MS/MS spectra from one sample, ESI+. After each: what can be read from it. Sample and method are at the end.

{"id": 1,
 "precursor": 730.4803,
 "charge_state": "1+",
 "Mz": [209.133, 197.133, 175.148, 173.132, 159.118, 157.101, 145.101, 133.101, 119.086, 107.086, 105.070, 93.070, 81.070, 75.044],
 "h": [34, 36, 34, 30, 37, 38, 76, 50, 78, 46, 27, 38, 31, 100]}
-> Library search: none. Ranked ion formulas (unconfirmed): C42H69NO7P+ 0.36. Low-mass fragments fit 159.118 C12H15+, 157.101 C12H13+, 145.101 C11H13+, 133.101 C10H13+, 119.086 C9H11+, 107.086 C8H11+, 93.070 C7H9+, 75.044 C3H7O2+. It comes off at 7.0 min.

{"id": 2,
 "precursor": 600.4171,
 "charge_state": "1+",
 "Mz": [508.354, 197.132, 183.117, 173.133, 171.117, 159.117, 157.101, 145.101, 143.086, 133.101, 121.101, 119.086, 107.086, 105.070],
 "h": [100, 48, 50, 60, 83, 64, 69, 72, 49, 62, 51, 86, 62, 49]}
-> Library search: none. Ranked ion formulas (unconfirmed): C36H59NO4P+ 0.21. Low-mass fragments fit 173.133 C13H17+, 171.117 C13H15+, 159.117 C12H15+, 157.101 C12H13+, 145.101 C11H13+, 133.101 C10H13+, 119.086 C9H11+, 107.086 C8H11+. It comes off at 7.0 min.

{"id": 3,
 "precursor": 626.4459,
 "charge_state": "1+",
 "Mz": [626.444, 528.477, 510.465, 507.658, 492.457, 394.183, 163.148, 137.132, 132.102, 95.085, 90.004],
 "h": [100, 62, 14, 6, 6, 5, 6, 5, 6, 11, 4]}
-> Best ion formula, uncertain: C35H64NO6S+. It comes off at 7.4 min.
Structure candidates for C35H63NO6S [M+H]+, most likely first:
0.09 CC(CCC(OS(=O)(=O)O)C(O)C(O)CN)C1CCC2(C)C1CCC1(C)C2CCC2C3(C)CCCC(C)(C)C3CCC21C (in silico)
0.06 CC(CCC(O)C(O)C(CN)OS(=O)(=O)O)C1CCC2(C)C1CCC1(C)C2CCC2C3(C)CCCC(C)(C)C3CCC21C (in silico)
0.85 other

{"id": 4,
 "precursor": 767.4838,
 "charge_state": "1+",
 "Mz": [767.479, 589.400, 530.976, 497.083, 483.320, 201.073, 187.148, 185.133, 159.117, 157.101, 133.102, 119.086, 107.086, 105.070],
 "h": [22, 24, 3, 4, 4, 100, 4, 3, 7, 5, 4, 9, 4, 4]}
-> Ion C47H68NaO7+, likely [M+Na]+ of C47H68O7; structure open. Likely class: Prenol lipids. It comes off at 7.5 min.

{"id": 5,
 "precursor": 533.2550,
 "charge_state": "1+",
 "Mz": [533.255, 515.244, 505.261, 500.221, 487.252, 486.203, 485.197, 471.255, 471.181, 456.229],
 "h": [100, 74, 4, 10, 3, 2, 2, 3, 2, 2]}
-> Ion C33H33N4O3+, likely [M+H]+ of C33H32N4O3; structure open. Likely class: Tetrapyrroles and derivatives. It comes off at 7.6 min.

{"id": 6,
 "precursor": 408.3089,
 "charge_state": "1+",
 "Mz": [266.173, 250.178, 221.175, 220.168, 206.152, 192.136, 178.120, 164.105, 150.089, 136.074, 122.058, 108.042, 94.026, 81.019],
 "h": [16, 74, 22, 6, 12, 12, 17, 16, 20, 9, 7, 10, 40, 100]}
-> Best ion formula, uncertain: C24H42NO4+. This scan alone may not settle the call. It comes off at 7.7 min.

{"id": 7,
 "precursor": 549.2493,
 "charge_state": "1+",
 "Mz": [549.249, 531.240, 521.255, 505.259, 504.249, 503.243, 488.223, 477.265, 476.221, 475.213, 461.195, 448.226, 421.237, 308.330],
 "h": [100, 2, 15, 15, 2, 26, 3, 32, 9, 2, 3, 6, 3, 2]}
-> Best ion formula, uncertain: C33H33N4O4+. It comes off at 7.8 min.
Structure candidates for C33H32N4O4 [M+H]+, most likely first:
0.09 C=Cc1c(C)c2cc3nc4c5c6[nH]c(cc7nc(cc1[nH]2)C(C)=C7CC)c(C)c6C(=O)OC5(O)C(=O)CCC4C3C
0.05 C=CC1=C(C)c2cc3[nH]c(c4c5[nH]c(cc6nc(cc1n2)C(C)=C6CC)c(C)c5C(=O)OC4=O)C(CCC=O)C3C (in silico)
0.86 other

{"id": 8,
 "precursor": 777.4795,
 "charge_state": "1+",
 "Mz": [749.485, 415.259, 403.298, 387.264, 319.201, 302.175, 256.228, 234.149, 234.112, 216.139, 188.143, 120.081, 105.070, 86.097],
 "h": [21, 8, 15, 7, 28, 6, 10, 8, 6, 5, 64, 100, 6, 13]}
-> Ion C44H65N4O8+, likely [M+H]+ of C44H64N4O8; structure open. Likely class: Peptidomimetics. It comes off at 7.8 min.

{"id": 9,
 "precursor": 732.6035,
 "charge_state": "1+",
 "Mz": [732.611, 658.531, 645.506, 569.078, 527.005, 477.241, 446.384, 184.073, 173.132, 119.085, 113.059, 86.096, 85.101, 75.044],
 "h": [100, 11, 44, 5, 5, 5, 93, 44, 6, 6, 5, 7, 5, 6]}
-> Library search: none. No confident formula. Low-mass fragments fit 173.132 C13H17+, 119.085 C9H11+, 86.096 C5H12N+, 85.101 C6H13+, 75.044 C3H7O2+. It comes off at 7.8 min.

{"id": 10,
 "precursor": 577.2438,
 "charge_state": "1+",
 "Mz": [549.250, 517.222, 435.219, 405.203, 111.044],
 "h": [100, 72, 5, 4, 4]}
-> Best ion formula, uncertain: C34H33N4O5+. It comes off at 7.8 min.
Structure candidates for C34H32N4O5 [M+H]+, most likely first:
0.07 C=Cc1c(C)c2cc3nc(c4c5[nH]c(cc6nc(cc1[nH]2)C(C)=C6CC)c(C)c5C(=O)OC4=O)C(CCC(=O)OC)=C3C
0.06 C=CC1=C(C)c2cc3nc(c4c5[nH]c(cc6[nH]c(cc1n2)c(C)c6CC)c(C)c5C(=O)OC(=O)C4)C(=CCC(=O)O)C3C
0.04 C=Cc1c(C)c2cc3nc(c4c5nc(cc6[nH]c(cc1[nH]2)c(C)c6CC)C(C)=C5C(=O)OC(=O)C4)C1(C3)CC1CC(=O)O
0.83 other

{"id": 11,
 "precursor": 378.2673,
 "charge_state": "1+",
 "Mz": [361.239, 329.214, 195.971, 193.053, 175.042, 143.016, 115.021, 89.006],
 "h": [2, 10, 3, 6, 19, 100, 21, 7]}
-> Likely methyl 3-(3-dodecoxy-3-oxopropyl)sulfanylpropanoate, CCCCCCCCCCCCOC(=O)CCSCCC(=O)OC or a close isomer (C19H36O4S, [M+NH4]+). It comes off at 7.9 min.
Structure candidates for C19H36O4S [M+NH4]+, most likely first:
0.72 methyl 3-(3-dodecoxy-3-oxopropyl)sulfanylpropanoate, CCCCCCCCCCCCOC(=O)CCSCCC(=O)OC
0.28 other

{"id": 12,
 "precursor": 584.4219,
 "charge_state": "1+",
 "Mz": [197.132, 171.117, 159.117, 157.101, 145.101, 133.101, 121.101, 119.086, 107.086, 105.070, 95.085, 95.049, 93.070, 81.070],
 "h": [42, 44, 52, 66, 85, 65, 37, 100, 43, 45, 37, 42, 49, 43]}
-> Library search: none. Ranked ion formulas (unconfirmed): C38H54N3O2+ 0.25. Low-mass fragments fit 171.117 C13H15+, 159.117 C12H15+, 157.101 C12H13+, 145.101 C11H13+, 133.101 C10H13+, 119.086 C9H11+, 105.070 C8H9+, 93.070 C7H9+. It comes off at 7.9 min.

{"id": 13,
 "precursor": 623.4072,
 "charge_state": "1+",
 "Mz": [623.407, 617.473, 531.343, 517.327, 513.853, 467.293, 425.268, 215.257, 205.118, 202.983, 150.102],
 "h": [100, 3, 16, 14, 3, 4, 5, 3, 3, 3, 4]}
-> Peaks explained: 531.343 C33H48NaO4+, 517.327 C32H46NaO4+. Ion C40H56NaO4+, likely [M+Na]+ of C40H56O4; structure open. It comes off at 8.0 min.
Structure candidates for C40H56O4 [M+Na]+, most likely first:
0.12 capsorubin, CC(C=CC=C(C)C=CC(=O)C1(C)CC(O)CC1(C)C)=CC=CC=C(C)C=CC=C(C)C=CC(=O)C1(C)CC(O)CC1(C)C
0.06 violaxanthin, CC(C=CC=C(C)C=CC12OC1(C)CC(O)CC2(C)C)=CC=CC=C(C)C=CC=C(C)C=CC12OC1(C)CC(O)CC2(C)C
0.03 COC(=O)CCc1cc(C(C)(C)C)c(O)c(C(C)(C)C)c1C(Cc1ccccc1)c1cc(C(C)(C)C)c(O)c(C(C)(C)C)c1
0.79 other

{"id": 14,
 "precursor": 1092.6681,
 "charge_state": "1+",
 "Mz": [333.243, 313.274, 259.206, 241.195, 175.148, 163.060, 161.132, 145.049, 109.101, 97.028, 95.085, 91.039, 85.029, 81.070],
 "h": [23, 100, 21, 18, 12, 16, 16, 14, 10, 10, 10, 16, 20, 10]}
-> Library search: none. No confident formula. Low-mass fragments fit 161.132 C12H17+, 109.101 C8H13+, 97.028 C5H5O2+, 95.085 C7H11+, 91.039 C3H7O3+, 85.029 C4H5O2+, 81.070 C6H9+. It comes off at 8.5 min.

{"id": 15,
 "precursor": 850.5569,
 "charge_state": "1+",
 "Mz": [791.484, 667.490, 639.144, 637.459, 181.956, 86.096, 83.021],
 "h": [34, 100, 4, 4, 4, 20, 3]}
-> Best ion formula, uncertain: C45H82NNaO10P+. It comes off at 8.5 min.

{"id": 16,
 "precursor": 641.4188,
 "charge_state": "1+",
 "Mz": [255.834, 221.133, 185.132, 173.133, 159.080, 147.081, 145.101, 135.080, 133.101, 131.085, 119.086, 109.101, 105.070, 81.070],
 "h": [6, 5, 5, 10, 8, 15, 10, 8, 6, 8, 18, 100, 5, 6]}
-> Best ion formula, uncertain: C42H57O5+. Likely class: Prenol lipids. It comes off at 8.5 min.
Structure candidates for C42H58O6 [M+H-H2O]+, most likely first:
0.30 Fucoxanthin, CC(=O)OC1CC(C)(C)C(=C=CC(C)=CC=CC(C)=CC=CC=C(C)C=CC=C(C)C(=O)CC23OC2(C)CC(O)CC3(C)C)C(C)(O)C1
0.70 other

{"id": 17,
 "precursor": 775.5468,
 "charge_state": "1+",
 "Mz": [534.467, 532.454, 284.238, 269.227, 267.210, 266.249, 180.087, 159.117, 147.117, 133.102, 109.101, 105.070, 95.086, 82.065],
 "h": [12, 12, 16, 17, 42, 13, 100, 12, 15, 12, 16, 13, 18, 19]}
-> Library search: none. No confident formula. Low-mass fragments fit 159.117 C12H15+, 147.117 C11H15+, 133.102 C10H13+, 109.101 C8H13+, 105.070 C8H9+, 95.086 C7H11+, 82.065 C5H8N+. It comes off at 8.6 min.

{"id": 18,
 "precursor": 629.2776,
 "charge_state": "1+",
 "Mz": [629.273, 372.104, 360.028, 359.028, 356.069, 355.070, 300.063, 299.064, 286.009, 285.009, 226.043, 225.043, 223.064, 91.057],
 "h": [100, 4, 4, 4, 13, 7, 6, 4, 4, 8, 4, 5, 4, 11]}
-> Likely siloxane background ion. It comes off at 8.7 min.

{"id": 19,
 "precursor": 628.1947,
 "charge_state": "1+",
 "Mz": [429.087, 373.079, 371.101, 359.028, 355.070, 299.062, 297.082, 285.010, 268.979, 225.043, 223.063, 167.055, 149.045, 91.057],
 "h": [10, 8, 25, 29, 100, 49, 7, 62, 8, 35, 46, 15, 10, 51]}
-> Likely siloxane background ion. It comes off at 8.7 min.

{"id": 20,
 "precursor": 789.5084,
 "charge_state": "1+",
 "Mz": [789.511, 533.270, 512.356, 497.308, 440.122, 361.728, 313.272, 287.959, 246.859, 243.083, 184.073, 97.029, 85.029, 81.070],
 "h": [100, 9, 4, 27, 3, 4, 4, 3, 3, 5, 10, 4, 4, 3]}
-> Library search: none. No confident formula. Low-mass fragments fit 97.029 C5H5O2+, 85.029 C4H5O2+, 81.070 C6H9+. It comes off at 8.7 min.

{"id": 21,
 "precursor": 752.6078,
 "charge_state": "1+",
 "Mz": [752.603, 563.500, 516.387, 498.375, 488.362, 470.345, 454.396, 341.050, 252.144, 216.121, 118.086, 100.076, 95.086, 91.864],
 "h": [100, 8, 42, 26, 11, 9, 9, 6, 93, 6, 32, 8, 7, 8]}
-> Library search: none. No confident formula. Low-mass fragments fit 118.086 C5H12NO2+, 100.076 C5H10NO+, 95.086 C7H11+. It comes off at 8.8 min.

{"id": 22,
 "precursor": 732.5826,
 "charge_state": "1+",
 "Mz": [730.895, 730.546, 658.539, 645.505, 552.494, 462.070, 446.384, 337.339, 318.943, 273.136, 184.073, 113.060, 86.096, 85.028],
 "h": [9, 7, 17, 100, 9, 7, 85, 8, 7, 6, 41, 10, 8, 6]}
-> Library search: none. No confident formula. Low-mass fragments fit 113.060 C6H9O2+, 86.096 C5H12N+, 85.028 C4H5O2+. It comes off at 8.8 min.

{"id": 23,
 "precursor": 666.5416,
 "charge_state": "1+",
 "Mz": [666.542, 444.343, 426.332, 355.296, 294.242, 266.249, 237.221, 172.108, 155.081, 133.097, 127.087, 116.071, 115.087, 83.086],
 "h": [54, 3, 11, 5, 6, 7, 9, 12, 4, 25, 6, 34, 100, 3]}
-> Best ion formula, uncertain: C38H72N3O6+. It comes off at 8.8 min.

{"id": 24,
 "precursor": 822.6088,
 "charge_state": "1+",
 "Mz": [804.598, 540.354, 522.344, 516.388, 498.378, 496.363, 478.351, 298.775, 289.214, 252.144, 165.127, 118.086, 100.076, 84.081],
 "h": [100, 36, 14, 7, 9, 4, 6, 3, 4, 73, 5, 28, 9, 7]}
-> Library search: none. No confident formula. Neutral losses: H2O to 804.598. Low-mass fragments fit 118.086 C5H12NO2+, 100.076 C5H10NO+, 84.081 C5H10N+. It comes off at 8.9 min.

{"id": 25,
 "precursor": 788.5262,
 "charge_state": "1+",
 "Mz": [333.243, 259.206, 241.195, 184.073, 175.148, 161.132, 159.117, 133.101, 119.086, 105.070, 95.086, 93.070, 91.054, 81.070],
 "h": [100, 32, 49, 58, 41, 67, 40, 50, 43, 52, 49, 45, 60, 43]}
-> Best ion formula, uncertain: C45H75NO8P+. This scan alone may not settle the call. It comes off at 8.9 min.

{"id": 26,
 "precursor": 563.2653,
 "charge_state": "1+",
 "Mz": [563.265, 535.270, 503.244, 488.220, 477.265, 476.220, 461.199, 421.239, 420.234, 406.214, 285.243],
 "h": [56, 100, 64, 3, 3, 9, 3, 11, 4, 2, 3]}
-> Fragments: 535.270 C33H35N4O3+, 503.244 C32H31N4O2+, 420.234 C30H30NO+. Best ion formula, uncertain: C34H35N4O4+. Likely class: Tetrapyrroles and derivatives. It comes off at 9.0 min.
Structure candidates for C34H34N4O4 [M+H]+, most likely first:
0.20 C=CC1=C(C)c2cc3[nH]c(cc4nc(cc5[nH]c(cc1n2)c(C)c5CCC(=O)O)C(CCOC=O)=C4C)c(C)c3C=C
0.80 other

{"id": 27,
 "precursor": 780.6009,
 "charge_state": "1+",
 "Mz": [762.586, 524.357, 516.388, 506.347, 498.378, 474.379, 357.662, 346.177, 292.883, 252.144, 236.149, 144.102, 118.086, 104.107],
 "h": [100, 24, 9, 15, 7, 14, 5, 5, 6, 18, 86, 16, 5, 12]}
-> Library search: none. No confident formula. Low-mass fragments fit 144.102 C7H14NO2+, 104.107 C5H14NO+. It comes off at 9.0 min.

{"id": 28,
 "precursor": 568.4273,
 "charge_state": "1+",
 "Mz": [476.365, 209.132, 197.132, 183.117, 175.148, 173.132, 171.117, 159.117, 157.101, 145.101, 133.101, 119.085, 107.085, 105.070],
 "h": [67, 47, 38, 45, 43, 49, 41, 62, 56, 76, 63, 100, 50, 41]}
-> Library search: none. Ranked ion formulas (unconfirmed): C36H59NO2P+ 0.12. Low-mass fragments fit 173.132 C13H17+, 171.117 C13H15+, 159.117 C12H15+, 157.101 C12H13+, 145.101 C11H13+, 133.101 C10H13+, 119.085 C9H11+, 107.085 C8H11+. It comes off at 9.0 min.

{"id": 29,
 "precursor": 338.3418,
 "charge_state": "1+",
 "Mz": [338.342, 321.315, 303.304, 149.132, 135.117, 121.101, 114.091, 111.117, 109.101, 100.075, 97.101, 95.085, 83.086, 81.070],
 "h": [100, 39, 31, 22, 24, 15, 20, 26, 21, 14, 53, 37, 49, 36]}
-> Ion C22H44NO+, likely [M+H]+ of C22H43NO; structure open. Likely class: Fatty Acyls. It comes off at 9.1 min.

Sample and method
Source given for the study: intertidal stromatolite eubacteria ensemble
Mass spectrometer: Q Exactive
Preparation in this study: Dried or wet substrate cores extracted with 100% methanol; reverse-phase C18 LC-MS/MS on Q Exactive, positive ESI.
Material: stromatolite substrate core
Setting: Lower of pool
Method: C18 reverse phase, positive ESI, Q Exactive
Core depth: bottom
Extract: methanol (100%)
Time: day 1
Data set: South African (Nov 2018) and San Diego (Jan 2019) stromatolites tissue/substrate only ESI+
